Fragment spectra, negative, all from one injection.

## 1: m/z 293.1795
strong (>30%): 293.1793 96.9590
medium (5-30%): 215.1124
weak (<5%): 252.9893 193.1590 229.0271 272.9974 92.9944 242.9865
C14H29O4S-; most likely C14H30O4S as [M-H]-. No structure assigned. Observed at 3.2 min.

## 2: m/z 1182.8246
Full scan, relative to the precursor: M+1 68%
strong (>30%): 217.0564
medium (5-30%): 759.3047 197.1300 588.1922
Ion formula probably C62H108N11O11-. Another ion of the same compound would help confirm this. Observed at 3.6 min.
Peak assignments: 197.1300 C10H17N2O2-

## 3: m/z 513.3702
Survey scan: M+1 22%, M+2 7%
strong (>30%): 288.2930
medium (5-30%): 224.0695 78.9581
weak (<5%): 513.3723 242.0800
Ranked ion formulas (unconfirmed): C23H53N4O6S- (score 0.28, explains 64%). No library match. Observed at 3.5 min.

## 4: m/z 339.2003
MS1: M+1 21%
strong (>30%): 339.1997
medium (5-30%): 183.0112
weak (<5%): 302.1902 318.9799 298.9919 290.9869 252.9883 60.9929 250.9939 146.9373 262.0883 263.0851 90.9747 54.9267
Ion formula probably C19H31O3S-. This scan alone may not settle the call. Observed at 3.7 min.

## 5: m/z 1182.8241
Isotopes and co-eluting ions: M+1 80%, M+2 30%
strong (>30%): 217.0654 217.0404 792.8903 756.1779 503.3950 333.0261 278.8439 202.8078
Ion formula probably C62H108N11O11-. Another ion of the same compound would help confirm this. Observed at 3.9 min.
Peak assignments: 333.0261 C15H9O9-

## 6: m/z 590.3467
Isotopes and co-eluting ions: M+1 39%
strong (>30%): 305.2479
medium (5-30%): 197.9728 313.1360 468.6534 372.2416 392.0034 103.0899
Ion formula probably C29H53NO9P-. Observed at 2.9 min.

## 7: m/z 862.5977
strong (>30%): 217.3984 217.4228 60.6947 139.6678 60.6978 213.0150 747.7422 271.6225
Ion formula probably C49H85NO9P-. This scan alone may not settle the call. Some main peaks are unassigned, so the spectrum may be mixed. The spectrum may be mixed. Observed at 3.5 min.

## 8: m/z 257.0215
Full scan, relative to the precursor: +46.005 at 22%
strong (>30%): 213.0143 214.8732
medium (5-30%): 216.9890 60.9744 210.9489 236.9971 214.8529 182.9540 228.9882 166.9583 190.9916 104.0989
Likely nickel adduct ion: NiC6H16N2O3Cl-. This scan alone may not settle the call. Observed at 3.4 min.

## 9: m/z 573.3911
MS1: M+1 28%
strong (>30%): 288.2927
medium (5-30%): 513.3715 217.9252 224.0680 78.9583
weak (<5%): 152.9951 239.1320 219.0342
Losses from the precursor: C2H4O2 to 513.3715. Ranked ion formulas (unconfirmed): C25H59N4O6P2- (score 0.50, explains 77%). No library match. Observed at 3.4 min.

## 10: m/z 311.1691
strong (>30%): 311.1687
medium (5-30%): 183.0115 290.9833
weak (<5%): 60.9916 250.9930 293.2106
Composition C17H27O3S-; not identified further. This scan alone may not settle the call. Observed at 3.2 min.

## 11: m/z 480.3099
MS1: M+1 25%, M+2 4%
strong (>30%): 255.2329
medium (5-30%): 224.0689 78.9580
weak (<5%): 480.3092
C23H47NO7P-; most likely C23H48NO7P as [M-H]-. No structure assigned. Likely class: Glycerophospholipids. Observed at 3.3 min.
Peak assignments: 480.3092 C23H47NO7P- (precursor); 255.2329 C16H31O2-
Possible structures for C23H48NO7P [M-H]- (probability): 0.30 CCCCCCCCCCCCCCCC(=O)OCC(O)COP(=O)(O)OCCN(C)C; 0.70 something else

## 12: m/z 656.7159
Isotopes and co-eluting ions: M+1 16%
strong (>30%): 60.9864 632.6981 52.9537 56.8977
Reads as inorganic or metal-containing ion. Observed at 2.8 min.

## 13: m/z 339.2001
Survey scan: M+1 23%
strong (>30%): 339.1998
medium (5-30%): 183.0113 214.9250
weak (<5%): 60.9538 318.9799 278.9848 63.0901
Ion formula probably C19H31O3S-. This scan alone may not settle the call. Observed at 2.9 min.

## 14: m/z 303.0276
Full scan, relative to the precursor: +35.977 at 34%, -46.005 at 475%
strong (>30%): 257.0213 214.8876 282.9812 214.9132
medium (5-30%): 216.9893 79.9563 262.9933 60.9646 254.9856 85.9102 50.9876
Reads as inorganic or metal-containing ion. Observed at 3.8 min.

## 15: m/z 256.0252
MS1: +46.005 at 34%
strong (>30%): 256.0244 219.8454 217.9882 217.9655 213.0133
Reads as inorganic or metal-containing ion. Observed at 3.8 min.

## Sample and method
Organism or sample type: Mus musculus
Mass spectrometer: Thermo Q Exactive HF-X Orbitrap
Study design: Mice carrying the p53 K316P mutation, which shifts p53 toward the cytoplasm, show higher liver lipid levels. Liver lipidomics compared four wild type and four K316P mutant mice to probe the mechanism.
Material: liver
Genotype: wild type
Method: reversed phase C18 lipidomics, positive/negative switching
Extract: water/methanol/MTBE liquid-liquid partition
Strain: C57BL/6J
Data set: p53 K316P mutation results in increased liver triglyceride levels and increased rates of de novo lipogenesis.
